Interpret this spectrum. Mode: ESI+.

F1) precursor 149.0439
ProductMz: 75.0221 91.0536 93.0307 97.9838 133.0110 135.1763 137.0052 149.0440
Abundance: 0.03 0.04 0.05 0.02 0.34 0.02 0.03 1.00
Ion formula C4H6N4NaO+; adduct and structure open. A better scan would help confirm this. RT 2.4 min.

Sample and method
Organism or sample type: Citrus sinensis
Acquired on: maXis 4G
This injection: material: leaf; extract: ethanol (100%)
Dataset: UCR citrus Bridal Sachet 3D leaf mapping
